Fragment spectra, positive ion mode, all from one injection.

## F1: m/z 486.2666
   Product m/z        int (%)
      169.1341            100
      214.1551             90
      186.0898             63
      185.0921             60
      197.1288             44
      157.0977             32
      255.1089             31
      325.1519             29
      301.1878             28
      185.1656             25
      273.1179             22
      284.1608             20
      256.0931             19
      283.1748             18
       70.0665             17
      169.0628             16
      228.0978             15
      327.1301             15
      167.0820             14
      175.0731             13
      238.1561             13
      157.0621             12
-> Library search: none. Formula: undetermined. Low-mass fragments fit 157.0621 C6H9N2O3+. It comes off at 84 s.

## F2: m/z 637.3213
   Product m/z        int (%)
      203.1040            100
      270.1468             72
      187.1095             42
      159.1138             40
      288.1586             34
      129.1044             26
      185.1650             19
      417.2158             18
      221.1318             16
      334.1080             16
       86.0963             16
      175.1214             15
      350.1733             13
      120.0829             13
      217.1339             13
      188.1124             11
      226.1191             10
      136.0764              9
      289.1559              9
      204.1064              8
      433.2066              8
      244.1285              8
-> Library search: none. Formula: undetermined. Low-mass fragments fit 159.1138 C7H15N2O2+, 136.0764 C8H10NO+, 86.0963 C5H12N+. Possible markers: 86.0963 (leucine or isoleucine immonium). It comes off at 197 s.

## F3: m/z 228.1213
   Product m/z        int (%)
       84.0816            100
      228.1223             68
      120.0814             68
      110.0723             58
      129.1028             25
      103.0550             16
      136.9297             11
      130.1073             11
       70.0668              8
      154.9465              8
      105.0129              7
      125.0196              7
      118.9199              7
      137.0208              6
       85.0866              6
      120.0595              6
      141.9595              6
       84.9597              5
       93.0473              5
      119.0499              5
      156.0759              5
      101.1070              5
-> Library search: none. Formula: undetermined. Low-mass fragments fit 84.0816 C5H10N+. Possible markers: 84.0816 (lysine or pipecolate immonium). It comes off at 64 s.

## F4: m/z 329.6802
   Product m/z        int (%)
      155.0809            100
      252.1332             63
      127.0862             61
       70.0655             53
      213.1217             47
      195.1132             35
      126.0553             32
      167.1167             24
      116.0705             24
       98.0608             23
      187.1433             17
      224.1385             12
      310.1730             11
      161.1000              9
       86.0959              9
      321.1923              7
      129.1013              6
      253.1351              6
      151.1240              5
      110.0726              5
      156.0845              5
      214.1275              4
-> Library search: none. Formula: undetermined. Low-mass fragments fit 98.0608 C5H8NO+, 70.0655 C4H8N+. Possible markers: 70.0655 (proline immonium). It comes off at 163 s.

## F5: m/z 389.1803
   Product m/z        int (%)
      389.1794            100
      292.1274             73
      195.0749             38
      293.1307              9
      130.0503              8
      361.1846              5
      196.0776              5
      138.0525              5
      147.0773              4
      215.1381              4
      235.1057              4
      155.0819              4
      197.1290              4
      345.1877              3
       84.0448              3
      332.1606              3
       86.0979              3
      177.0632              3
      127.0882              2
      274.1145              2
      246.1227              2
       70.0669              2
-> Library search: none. Formula: undetermined. Low-mass fragments fit 147.0773 C5H11N2O3+, 130.0503 C5H8NO3+. It comes off at 38 s.

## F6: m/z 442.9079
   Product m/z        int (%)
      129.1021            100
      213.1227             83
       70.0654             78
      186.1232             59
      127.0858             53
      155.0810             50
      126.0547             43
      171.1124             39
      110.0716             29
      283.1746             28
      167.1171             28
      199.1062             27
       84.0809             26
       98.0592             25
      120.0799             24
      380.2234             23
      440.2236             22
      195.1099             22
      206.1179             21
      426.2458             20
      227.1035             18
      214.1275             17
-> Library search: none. Formula: undetermined. Low-mass fragments fit 110.0716 C5H8N3+, 84.0809 C5H10N+, 70.0654 C4H8N+. Possible markers: 110.0716 (histidine immonium), 84.0809 (lysine or pipecolate immonium), 70.0654 (proline immonium). It comes off at 161 s.

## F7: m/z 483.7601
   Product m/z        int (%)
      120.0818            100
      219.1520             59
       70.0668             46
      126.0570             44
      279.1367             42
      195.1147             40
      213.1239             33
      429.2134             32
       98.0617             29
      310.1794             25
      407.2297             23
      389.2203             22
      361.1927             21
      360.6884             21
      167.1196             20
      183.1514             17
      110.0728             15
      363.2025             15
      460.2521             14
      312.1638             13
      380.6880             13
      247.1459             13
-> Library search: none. Formula: undetermined. Low-mass fragments fit 167.1196 C9H15N2O+, 120.0818 C8H10N+. Possible markers: 120.0818 (phenylalanine immonium). It comes off at 207 s.

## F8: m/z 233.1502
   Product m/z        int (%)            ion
       86.0973            100      C5H12N+
       74.0614             90      C3H8NO+
      132.1022             68    C6H14NO2+
      187.1447             18 C9H19N2O2+ loss of CH2O2
      169.1335             12 C9H17N2O+ loss of CH2O2 + H2O
      142.1239             11 C8H16NO+ loss of C2H5NO3
      164.9845              8
      100.0760              7     C5H10NO+
      143.1219              6
       84.0819              6      C5H10N+
      141.1402              6 C8H17N2+ loss of C2H4O4
      110.0707              6
      126.1291              6      C8H16N+
       84.0464              5
      146.9748              5
      103.0557              5        C8H7+
      160.9578              5
      101.0700              5
      159.0970              4
-> [M+H]+ of C10H20N2O4; a weak lead is Threonylleucine, CC(C)CC(NC(=O)C(N)C(C)O)C(=O)O or something close to it. Estimated probability 0.63. It comes off at 55 s.
Possible structures for C10H20N2O4 [M+H]+ (probability): Threonylleucine, CC(C)CC(NC(=O)C(N)C(C)O)C(=O)O: 0.50 | Thr-Ile, CCC(C)C(NC(=O)C(N)C(C)O)C(=O)O: 0.07 | not listed: 0.43

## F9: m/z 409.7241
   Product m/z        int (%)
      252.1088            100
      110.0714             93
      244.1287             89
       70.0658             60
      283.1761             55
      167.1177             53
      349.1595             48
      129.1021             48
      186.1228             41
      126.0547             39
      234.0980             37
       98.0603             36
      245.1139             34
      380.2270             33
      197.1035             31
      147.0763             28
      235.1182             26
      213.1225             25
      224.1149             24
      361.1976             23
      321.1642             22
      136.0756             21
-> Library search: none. Formula: undetermined. Low-mass fragments fit 110.0714 C5H8N3+, 70.0658 C4H8N+. Possible markers: 110.0714 (histidine immonium), 70.0658 (proline immonium). It comes off at 137 s.

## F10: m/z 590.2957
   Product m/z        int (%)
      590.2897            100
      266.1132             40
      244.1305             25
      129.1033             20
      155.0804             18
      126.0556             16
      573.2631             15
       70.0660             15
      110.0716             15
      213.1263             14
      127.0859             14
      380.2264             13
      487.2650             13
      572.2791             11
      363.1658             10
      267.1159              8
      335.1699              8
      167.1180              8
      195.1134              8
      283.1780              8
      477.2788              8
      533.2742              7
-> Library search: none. Formula: undetermined. Low-mass fragments fit 129.1033 C6H13N2O+, 126.0556 C6H8NO2+, 110.0716 C5H8N3+, 70.0660 C4H8N+. Possible markers: 110.0716 (histidine immonium), 70.0660 (proline immonium). It comes off at 176 s.

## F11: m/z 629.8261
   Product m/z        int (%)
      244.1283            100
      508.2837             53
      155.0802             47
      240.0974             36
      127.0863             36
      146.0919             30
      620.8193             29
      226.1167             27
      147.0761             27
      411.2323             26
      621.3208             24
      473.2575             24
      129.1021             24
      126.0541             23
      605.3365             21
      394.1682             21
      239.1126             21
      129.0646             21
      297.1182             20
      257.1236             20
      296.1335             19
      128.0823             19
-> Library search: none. Formula: undetermined. Low-mass fragments fit 128.0823 C5H10N3O+. It comes off at 150 s.

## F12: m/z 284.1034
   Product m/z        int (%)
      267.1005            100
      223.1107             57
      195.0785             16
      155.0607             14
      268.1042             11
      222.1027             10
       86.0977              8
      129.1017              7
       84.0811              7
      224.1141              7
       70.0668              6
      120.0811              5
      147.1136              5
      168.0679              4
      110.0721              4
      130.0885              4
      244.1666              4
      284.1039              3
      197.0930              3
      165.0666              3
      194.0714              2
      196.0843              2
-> Ion formula probably C15H14N3O3+. It comes off at 182 s.

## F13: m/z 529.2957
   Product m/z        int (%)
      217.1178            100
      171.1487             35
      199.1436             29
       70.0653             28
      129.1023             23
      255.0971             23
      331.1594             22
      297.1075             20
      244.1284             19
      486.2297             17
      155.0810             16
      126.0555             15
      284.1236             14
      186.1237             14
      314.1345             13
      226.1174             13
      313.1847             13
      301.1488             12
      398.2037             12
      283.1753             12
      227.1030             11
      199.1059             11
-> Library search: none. Formula: undetermined. Low-mass fragments fit 70.0653 C4H8N+. Possible markers: 70.0653 (proline immonium). It comes off at 147 s.

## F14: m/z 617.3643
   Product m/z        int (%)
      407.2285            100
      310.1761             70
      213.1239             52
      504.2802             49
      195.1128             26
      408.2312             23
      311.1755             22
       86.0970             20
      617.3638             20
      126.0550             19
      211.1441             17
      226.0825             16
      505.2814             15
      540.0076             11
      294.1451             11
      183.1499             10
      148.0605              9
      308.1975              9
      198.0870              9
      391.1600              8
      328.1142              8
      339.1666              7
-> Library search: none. Formula: undetermined. Low-mass fragments fit 86.0970 C5H12N+. Possible markers: 86.0970 (leucine or isoleucine immonium). It comes off at 178 s.

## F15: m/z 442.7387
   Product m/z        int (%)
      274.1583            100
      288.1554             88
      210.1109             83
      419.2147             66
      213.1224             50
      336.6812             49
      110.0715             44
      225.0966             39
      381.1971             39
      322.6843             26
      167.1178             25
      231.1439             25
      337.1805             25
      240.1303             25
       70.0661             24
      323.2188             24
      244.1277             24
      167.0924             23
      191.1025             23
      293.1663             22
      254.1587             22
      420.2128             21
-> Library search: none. Formula: undetermined. Low-mass fragments fit 110.0715 C5H8N3+, 70.0661 C4H8N+. Possible markers: 110.0715 (histidine immonium), 70.0661 (proline immonium). It comes off at 145 s.

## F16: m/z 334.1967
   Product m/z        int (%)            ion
      130.0864            100    C6H12NO2+
      175.1074             39
      112.0761             20     C6H10NO+
      136.0755             20     C8H10NO+
      157.0970             20
       74.0610             16      C3H8NO+
       86.0971             16      C5H12N+
      132.1014             16
      254.1617             16 C10H24NO6+ loss of C4H4N2
      233.1507             15  C10H21N2O4+
      116.0713             13    C5H10NO2+
       70.0651             12       C4H8N+
      272.1582             12
      195.1136             10
      244.1304             10 C10H18N3O4+ loss of C4H10O2
      187.1453              9   C9H19N2O2+
      131.0887              8
      215.1375              8
      151.1234              7     C9H15N2+
      169.1335              7
      173.0931              6   C7H13N2O3+
      197.1262              6
-> [M+H]+ of C14H27N3O6; a weak lead is Thr-Thr-Leu, CC(C)CC(NC(=O)C(NC(=O)C(N)C(C)O)C(C)O)C(=O)O or something close to it. Estimated probability 0.50. It comes off at 123 s.
Possible structures for C14H27N3O6 [M+H]+ (probability): Thr-Thr-Leu, CC(C)CC(NC(=O)C(NC(=O)C(N)C(C)O)C(C)O)C(=O)O: 0.14 | Thr-Thr-Ile, CCC(C)C(NC(=O)C(NC(=O)C(N)C(C)O)C(C)O)C(=O)O: 0.11 | not listed: 0.75

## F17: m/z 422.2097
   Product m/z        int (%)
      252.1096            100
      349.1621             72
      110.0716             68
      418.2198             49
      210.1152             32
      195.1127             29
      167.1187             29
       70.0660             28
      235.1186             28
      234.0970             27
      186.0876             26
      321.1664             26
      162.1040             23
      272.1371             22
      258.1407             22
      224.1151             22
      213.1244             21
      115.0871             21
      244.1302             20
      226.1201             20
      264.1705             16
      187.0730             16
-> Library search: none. Formula: undetermined. Low-mass fragments fit 167.1187 C9H15N2O+, 115.0871 C5H11N2O+, 110.0716 C5H8N3+, 70.0660 C4H8N+. Possible markers: 110.0716 (histidine immonium), 70.0660 (proline immonium). It comes off at 82 s.

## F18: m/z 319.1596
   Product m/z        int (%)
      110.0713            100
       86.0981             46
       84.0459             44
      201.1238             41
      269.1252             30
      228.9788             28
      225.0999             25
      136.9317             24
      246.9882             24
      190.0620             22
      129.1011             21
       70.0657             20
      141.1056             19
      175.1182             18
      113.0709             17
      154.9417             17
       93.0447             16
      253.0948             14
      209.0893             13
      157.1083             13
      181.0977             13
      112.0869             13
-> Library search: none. Formula: undetermined. Low-mass fragments fit 113.0709 C5H9N2O+, 112.0869 C5H10N3+, 110.0713 C5H8N3+, 93.0447 C5H5N2+, 70.0657 C4H8N+. Possible markers: 110.0713 (histidine immonium), 70.0657 (proline immonium). It comes off at 67 s.

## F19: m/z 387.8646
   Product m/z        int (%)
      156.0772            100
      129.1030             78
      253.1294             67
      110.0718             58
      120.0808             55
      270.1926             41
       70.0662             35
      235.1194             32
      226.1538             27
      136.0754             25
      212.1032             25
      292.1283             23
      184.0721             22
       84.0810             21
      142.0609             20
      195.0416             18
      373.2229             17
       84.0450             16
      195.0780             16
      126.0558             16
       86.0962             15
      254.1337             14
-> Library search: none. Formula: undetermined. Low-mass fragments fit 156.0772 C6H10N3O2+, 129.1030 C6H13N2O+, 126.0558 C6H8NO2+, 120.0808 C8H10N+, 110.0718 C5H8N3+, 86.0962 C5H12N+, 84.0810 C5H10N+, 84.0450 C4H6NO+, 70.0662 C4H8N+. Possible markers: 120.0808 (phenylalanine immonium), 110.0718 (histidine immonium), 84.0810 (lysine or pipecolate immonium). It comes off at 172 s.

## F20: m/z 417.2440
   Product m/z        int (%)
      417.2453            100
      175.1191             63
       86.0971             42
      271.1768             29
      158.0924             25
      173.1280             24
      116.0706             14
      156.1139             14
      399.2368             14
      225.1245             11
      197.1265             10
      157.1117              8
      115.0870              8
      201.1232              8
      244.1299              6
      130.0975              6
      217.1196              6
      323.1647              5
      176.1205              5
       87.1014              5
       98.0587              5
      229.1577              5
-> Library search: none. Formula: undetermined. Low-mass fragments fit 156.1139 C7H14N3O+, 116.0706 C5H10NO2+, 115.0870 C5H11N2O+, 86.0971 C5H12N+. Possible markers: 86.0971 (leucine or isoleucine immonium). It comes off at 124 s.

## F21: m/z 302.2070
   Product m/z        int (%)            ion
       86.0970            100      C5H12N+
      185.1649             54
       72.0807             24      C4H10N+
      189.1251             11   C8H17N2O3+
      129.1037             10    C6H13N2O+
       87.1004              6
      116.0712              6    C5H10NO2+
       84.0811              4      C5H10N+
      186.1673              4
      240.1329              4
      213.1609              3
      110.0691              3
      180.1130              2
      139.0841              2
       83.0600              2
-> [M+H]+ of C14H27N3O4; a weak lead is Ile-Val-Ala, CCC(C)C(N)C(=O)NC(C(=O)NC(C)C(=O)O)C(C)C or something close to it. Estimated probability 0.50. It comes off at 129 s.
Possible structures for C14H27N3O4 [M+H]+ (probability): Ile-Val-Ala, CCC(C)C(N)C(=O)NC(C(=O)NC(C)C(=O)O)C(C)C: 0.24 | Val-Ile-Ala, CCC(C)C(NC(=O)C(N)C(C)C)C(=O)NC(C)C(=O)O: 0.04 | Leu-Val-Ala, CC(C)CC(N)C(=O)NC(C(=O)NC(C)C(=O)O)C(C)C: 0.03 | not listed: 0.69

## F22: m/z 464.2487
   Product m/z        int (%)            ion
      155.0811            100    C5H9N5O+•
      127.0863             63
      213.1228             61  C8H15N5O2+•
      310.1751             47  C10H24N5O6+
      252.1335             24
      195.1117             11
      349.1855             10
      156.0845             10
      311.1765              8
      214.1258              8
      126.0551              7     C6H8NO2+
       70.0654              7       C4H8N+
      167.1186              5    C9H15N2O+
      128.0896              4
      224.1383              4
      253.1359              4
       98.0604              4
      464.2482              3    precursor
      116.0708              3
      136.0618              2
      283.1765              2
      407.2252              2
-> [M+H]+ of C22H33N5O6; probably NCC(=O)N1CCCC1C(=O)N1CCCC1C(=O)N1CCCC1C(=O)N1CCCC1C(=O)O or a near isomer. Estimated probability 0.74. It comes off at 137 s.
Possible structures for C22H33N5O6 [M+H]+ (probability): NCC(=O)N1CCCC1C(=O)N1CCCC1C(=O)N1CCCC1C(=O)N1CCCC1C(=O)O: 0.74 | not listed: 0.26

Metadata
Organism: Homo sapiens
MS platform: maXis
Study design: Saliva from ten healthy volunteers was collected at nine time points over a day, with some time points taken before and after tooth brushing. The study profiles saliva metabolite variation over time and with brushing.
Extract: methanol
Time: time point 1
Material: saliva
Treatment: before tooth brushing
Project: SEED - Saliva Metabolomics
Repository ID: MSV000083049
